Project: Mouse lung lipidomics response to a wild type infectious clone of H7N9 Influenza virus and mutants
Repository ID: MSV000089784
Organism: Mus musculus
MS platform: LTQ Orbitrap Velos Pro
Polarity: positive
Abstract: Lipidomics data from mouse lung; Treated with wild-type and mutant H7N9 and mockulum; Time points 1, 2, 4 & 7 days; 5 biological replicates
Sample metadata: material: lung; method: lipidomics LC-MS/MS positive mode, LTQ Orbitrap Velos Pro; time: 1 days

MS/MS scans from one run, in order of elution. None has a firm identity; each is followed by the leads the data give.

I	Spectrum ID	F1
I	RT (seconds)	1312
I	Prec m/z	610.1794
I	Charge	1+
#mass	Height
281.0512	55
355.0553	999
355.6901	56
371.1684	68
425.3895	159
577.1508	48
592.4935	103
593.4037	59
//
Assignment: Reads as siloxane background ion. This scan alone may not settle the call.

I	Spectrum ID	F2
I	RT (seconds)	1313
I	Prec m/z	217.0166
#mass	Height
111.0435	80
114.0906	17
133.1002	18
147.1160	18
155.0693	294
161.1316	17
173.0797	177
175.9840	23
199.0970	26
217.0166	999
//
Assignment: Fragments with one fitting formula: 111.0435 C6H7O2+.

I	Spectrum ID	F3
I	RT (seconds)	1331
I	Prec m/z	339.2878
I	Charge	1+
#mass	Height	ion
95.0852	162	C7H11+
97.1008	132	C7H13+
109.1007	116	C8H13+
111.1163	67	C8H15+
121.1007	134	C9H13+
135.1162	142	C10H15+
149.1318	78	C11H17+ loss of C10H22O3
247.2407	91	C18H31+ loss of C3H8O3
265.2512	132	C18H33O+ loss of C3H6O2
339.2882	999	precursor
//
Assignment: Likely formula C21H40O4 ([M+H-H2O]+, ion C21H39O3+).

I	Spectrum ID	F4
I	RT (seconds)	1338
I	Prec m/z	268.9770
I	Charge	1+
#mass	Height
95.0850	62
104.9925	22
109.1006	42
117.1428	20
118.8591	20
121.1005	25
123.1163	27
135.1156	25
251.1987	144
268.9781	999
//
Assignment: No annotation.

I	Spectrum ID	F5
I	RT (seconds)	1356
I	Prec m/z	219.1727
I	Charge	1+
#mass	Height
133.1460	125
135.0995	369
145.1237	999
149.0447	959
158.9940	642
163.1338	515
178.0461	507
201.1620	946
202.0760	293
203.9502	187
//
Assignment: Neutral losses: H2O to 201.1620.

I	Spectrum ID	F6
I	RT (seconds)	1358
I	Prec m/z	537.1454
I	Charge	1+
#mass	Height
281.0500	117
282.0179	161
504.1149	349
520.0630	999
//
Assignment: Reads as siloxane background ion. This scan alone may not settle the call.

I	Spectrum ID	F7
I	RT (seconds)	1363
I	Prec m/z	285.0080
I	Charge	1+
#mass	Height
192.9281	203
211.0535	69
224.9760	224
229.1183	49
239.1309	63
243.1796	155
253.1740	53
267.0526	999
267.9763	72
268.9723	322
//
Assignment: Reads as inorganic or metal-containing ion. This scan alone may not settle the call.

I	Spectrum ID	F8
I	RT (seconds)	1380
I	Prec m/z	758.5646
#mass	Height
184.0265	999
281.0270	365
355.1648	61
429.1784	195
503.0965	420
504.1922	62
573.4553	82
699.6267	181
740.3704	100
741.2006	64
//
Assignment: Tentative composition C42H81NO8P+. Some main peaks are unassigned, so the spectrum may be mixed.

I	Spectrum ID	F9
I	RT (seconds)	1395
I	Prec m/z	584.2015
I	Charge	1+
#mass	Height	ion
229.1204	69
311.3813	115
371.1576	362	C20H23N2O5+
372.1025	240	C23H15FNO3+
373.1243	999
520.5551	68
521.3179	419
539.4692	127
566.4730	170
567.5519	151
//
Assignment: Likely formula C29H31ClFN5O5 ([M+H]+, ion C29H32ClFN5O5+). This scan alone may not settle the call.

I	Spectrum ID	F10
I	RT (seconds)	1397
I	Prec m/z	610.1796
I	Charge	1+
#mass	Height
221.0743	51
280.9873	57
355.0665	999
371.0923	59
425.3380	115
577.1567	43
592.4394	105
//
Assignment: Reads as siloxane background ion. This scan alone may not settle the call.

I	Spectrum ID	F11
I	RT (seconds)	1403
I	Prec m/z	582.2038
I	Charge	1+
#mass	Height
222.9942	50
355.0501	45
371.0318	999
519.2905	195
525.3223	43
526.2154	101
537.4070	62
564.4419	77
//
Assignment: Reads as siloxane background ion. This scan alone may not settle the call.

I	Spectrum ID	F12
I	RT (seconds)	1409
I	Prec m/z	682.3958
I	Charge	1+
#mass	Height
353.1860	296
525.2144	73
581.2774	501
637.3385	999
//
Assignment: Neutral losses: C2H7N to 637.3385.

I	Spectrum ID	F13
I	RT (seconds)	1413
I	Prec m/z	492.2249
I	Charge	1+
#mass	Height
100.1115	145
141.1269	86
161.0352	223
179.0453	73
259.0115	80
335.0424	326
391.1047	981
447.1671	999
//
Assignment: Neutral losses: C2H7N to 447.1671. Fragments with one fitting formula: 141.1269 C9H17O+, 100.1115 C6H14N+.

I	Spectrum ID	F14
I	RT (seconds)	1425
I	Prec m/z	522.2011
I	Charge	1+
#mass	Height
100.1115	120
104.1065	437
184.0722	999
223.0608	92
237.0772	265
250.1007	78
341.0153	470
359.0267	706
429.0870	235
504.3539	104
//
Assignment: Fragments with one fitting formula: 104.1065 C5H14NO+, 100.1115 C6H14N+. Often a marker: 104.1065 (choline); isomers are possible.

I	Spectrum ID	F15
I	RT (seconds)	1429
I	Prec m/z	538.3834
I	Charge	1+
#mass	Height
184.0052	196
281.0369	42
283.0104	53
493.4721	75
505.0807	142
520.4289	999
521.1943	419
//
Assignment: Tentative composition C27H57NO7P+. Some main peaks are unassigned, so the spectrum may be mixed.

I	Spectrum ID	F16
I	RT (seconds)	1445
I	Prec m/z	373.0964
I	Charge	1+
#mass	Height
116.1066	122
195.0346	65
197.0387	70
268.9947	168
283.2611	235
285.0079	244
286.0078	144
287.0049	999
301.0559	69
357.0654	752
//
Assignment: Ranked ion formulas (unconfirmed): C13H17N4O9+ 0.11. Fragments with one fitting formula: 116.1066 C6H14NO+.

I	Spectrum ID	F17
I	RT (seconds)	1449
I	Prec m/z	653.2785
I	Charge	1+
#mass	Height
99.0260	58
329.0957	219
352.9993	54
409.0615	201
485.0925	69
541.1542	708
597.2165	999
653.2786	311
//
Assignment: Ranked ion formulas (unconfirmed): C36H42N2NaO8+ 0.17. Neutral losses: C4H8 to 597.2165.

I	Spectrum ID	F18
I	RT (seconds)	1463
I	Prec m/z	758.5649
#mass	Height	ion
184.0155	999	C7H7NO3P+
281.0407	351	C9H14O8P+
341.0986	67
429.1343	195
503.1421	313
504.1960	71
573.6604	56
699.5570	161
740.5729	96
741.4965	73
//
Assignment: Tentative composition C42H81NO8P+.

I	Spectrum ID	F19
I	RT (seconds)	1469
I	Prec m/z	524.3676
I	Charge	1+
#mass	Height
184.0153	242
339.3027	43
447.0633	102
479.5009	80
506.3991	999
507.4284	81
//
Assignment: Tentative composition C26H55NO7P+. Some main peaks are unassigned, so the spectrum may be mixed.

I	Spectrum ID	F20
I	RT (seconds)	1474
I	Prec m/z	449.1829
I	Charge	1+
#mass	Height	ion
117.0094	999
147.0197	483	C5H8O3P+
165.0301	278	C5H10O4P+
179.0456	143	C6H12O4P+
197.0559	142
213.0063	146	C5H11O5P2+
243.0167	804	C6H13O6P2+
294.3136	240
361.0945	127	C15H23O6P2+ loss of C5H12O
417.1565	132	C19H31O6P2+ loss of CH4O
//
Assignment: Tentative composition C20H35O7P2+.

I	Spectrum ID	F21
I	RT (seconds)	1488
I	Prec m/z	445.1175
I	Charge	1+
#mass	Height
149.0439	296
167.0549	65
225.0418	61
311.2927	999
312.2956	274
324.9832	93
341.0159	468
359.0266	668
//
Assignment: Reads as siloxane background ion.

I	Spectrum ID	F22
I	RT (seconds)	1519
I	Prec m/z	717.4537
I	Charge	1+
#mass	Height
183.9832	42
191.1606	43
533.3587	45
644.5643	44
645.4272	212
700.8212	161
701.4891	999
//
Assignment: Tentative composition C42H61N4O6+. This scan alone may not settle the call. Some main peaks are unassigned, so the spectrum may be mixed.

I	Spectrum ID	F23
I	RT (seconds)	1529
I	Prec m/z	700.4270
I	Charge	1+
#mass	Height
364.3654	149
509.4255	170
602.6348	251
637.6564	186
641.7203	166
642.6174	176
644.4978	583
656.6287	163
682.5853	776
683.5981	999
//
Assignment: Tentative composition C42H58N3O6+. This ion alone may not settle the call. Some main peaks are unassigned, so the spectrum may be mixed.

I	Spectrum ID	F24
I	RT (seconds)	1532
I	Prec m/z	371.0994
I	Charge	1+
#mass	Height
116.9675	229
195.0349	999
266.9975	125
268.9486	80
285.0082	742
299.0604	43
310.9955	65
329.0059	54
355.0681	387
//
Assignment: Reads as siloxane background ion.

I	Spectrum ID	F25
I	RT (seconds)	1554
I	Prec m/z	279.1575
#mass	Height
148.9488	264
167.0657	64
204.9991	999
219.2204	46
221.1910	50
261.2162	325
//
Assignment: Ion formula C16H23O4+; adduct and structure open. This scan alone may not settle the call. Some main peaks are unassigned, so the spectrum may be mixed.

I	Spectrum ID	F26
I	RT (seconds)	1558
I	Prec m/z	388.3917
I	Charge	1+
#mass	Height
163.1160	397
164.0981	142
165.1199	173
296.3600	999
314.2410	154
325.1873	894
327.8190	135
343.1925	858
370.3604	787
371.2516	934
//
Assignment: Tentative composition C27H50N+. This scan alone may not settle the call.

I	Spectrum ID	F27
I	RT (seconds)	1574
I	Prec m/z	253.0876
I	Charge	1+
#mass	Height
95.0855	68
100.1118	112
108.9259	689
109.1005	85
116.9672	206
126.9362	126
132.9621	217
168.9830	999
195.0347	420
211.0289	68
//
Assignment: Fragments with one fitting formula: 109.1005 C8H13+, 95.0855 C7H11+.

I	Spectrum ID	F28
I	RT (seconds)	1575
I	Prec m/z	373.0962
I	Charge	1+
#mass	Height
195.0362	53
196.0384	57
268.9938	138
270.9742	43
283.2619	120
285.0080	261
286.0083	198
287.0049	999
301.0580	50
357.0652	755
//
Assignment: Ranked ion formulas (unconfirmed): C13H17N4O9+ 0.10.

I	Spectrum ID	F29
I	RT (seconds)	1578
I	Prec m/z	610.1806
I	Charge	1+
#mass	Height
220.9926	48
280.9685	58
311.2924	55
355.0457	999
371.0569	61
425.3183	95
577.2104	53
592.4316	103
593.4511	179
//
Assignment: Reads as siloxane background ion. This scan alone may not settle the call.

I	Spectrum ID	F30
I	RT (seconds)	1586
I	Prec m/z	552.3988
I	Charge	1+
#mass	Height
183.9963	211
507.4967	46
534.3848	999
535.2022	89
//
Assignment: Tentative composition C28H59NO7P+. This scan alone may not settle the call.

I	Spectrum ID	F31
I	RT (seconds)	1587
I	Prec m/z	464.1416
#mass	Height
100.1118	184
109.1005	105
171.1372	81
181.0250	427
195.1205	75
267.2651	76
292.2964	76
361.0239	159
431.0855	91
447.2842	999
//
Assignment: Fragments with one fitting formula: 171.1372 C10H19O2+, 109.1005 C8H13+, 100.1118 C6H14N+.

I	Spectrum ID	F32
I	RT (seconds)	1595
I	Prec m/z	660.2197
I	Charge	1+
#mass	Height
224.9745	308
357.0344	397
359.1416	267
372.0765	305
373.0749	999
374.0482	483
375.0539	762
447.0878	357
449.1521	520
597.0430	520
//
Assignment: Unassigned.

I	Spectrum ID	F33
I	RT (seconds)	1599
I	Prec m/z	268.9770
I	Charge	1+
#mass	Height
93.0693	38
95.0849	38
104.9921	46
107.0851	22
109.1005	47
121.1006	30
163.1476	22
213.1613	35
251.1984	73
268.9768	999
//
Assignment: Unassigned.

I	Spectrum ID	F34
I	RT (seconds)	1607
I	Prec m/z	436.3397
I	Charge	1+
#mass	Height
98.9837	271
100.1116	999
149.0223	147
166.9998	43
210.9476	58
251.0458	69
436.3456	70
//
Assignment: Ranked ion formulas (unconfirmed): C26H46NO4+ 0.14. Fragments with one fitting formula: 100.1116 C6H14N+.
